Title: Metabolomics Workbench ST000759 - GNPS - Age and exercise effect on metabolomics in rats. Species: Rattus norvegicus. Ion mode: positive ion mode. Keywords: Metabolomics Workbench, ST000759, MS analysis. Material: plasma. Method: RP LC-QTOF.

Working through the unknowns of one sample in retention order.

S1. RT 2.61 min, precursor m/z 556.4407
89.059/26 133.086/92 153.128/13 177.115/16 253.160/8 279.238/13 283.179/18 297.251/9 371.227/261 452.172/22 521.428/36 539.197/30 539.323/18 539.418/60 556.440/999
[M+NH4]+ of C28H58O9; a weak lead is Octaethylene glycol monododecyl ether, CCCCCCCCCCCCOCCOCCOCCOCCOCCOCCOCCOCCO or something close to it. Likely class: Organooxygen compounds. (p = 0.69).
Fragment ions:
89.059: C4H9O2+
133.086: C6H13O3+
153.128: C10H17O+
371.227: C16H35O9+
539.418: C28H59O9+
556.440: C28H62NO9+ precursor
Possible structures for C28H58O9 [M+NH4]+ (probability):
0.69 Octaethylene glycol monododecyl ether, CCCCCCCCCCCCOCCOCCOCCOCCOCCOCCOCCOCCO
0.31 other

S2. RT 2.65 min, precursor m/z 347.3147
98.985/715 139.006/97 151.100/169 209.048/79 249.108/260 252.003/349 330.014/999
Composition C20H43O4+; not identified further. A better scan would help confirm this.

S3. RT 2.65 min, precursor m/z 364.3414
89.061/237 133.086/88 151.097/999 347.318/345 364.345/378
[M+NH4]+ of C20H42O4; a weak lead is 2-[2-(2-tetradecoxyethoxy)ethoxy]ethanol, CCCCCCCCCCCCCCOCCOCCOCCO or something close to it. Likely class: Organooxygen compounds. (p = 0.59).
Fragment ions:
151.097: C6H15O4+
347.318: C20H43O4+
364.345: C20H46NO4+ precursor
Possible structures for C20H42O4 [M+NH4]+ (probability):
0.59 2-[2-(2-tetradecoxyethoxy)ethoxy]ethanol, CCCCCCCCCCCCCCOCCOCCOCCO
0.41 other

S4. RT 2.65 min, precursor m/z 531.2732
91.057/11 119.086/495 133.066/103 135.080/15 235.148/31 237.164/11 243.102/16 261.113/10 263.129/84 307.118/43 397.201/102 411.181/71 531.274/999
Ranked ion formulas (unconfirmed): C33H39O6+, score 0.56. Assuming C33H39O6+: peaks explained: 411.181 C24H27O6+, 397.201 C24H29O5+, 307.118 C16H19O6+, 263.129 C15H19O4+, 235.148 C18H19+, 133.066 C9H9O+, 119.086 C9H11+.

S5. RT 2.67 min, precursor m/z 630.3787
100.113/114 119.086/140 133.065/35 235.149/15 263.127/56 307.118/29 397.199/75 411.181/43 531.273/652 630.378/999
Fragments with one fitting formula: 119.086 C9H11+, 100.113 C6H14N+. Ranked ion formulas (unconfirmed): C39H52NO6+, score 0.12.

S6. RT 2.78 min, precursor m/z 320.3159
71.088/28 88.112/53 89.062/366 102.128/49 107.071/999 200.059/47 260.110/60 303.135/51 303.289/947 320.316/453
[M+NH4]+ of C18H38O3; a weak lead is 2-(2-tetradecoxyethoxy)ethanol, CCCCCCCCCCCCCCOCCOCCO or something close to it. (p = 0.62).
Fragment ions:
107.071: C4H11O3+
303.289: C18H39O3+
320.316: C18H42NO3+ precursor
Possible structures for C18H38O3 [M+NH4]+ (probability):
0.62 2-(2-tetradecoxyethoxy)ethanol, CCCCCCCCCCCCCCOCCOCCO
0.38 other

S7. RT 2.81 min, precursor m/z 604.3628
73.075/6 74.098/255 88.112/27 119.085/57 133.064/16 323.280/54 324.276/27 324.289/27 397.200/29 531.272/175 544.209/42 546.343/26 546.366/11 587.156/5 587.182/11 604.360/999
Fragments with one fitting formula: 119.085 C9H11+, 88.112 C5H14N+.

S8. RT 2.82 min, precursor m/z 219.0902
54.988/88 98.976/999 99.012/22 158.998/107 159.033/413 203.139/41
Reads as metal adduct ion. (p = 0.71)

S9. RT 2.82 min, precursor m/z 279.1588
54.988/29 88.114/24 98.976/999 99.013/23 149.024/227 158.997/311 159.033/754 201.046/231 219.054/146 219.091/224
Likely calcium adduct ion: CaC10H27N2O4+. (p = 0.73)

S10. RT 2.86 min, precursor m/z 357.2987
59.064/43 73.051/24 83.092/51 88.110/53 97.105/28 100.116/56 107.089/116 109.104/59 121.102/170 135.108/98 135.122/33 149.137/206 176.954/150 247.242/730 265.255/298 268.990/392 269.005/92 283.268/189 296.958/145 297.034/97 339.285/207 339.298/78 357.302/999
Likely formula C21H40O4 ([M+H]+, ion C21H41O4+).

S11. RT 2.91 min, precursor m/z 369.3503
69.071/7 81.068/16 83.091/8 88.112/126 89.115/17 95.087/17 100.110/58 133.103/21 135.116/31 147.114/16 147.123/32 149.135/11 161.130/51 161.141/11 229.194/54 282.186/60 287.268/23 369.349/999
Fragments with one fitting formula: 95.087 C7H11+, 88.112 C5H14N+.

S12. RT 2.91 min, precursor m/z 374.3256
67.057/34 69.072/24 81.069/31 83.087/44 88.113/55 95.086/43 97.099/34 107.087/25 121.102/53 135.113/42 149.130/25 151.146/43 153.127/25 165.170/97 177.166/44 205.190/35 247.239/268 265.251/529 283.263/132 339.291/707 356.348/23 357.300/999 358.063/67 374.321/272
A weak lead: MG 18:1, C21H40O4, [M+NH4]+. Another ion of the same compound would help confirm this. (p = 0.51).
Fragment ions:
95.086: C7H11+
121.102: C9H13+
283.263: C18H35O2+
339.291: C21H39O3+
357.300: C21H41O4+

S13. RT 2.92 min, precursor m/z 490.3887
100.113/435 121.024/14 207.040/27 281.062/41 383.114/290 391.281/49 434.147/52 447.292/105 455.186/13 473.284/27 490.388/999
Tentative composition C30H52NO4+. A better scan would help confirm this.

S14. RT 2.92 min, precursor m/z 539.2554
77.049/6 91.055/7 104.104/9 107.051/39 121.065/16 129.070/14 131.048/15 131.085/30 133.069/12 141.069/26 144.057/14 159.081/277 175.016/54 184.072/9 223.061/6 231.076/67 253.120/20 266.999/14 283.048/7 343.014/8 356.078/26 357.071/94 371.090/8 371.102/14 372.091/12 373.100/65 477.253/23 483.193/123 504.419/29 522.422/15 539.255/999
Fragments with one fitting formula: 129.070 C10H9+, 121.065 C8H9O+.

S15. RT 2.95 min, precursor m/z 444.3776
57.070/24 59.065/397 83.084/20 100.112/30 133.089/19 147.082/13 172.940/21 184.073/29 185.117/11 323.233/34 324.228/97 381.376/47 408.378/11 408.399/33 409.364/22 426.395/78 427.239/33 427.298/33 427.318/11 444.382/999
Fragments with one fitting formula: 100.112 C6H14N+, 57.070 C4H9+.

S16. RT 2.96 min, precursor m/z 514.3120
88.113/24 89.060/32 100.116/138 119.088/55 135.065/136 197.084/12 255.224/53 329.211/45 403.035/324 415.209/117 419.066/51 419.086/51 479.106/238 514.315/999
Fragments with one fitting formula: 89.060 C4H9O2+, 88.113 C5H14N+.
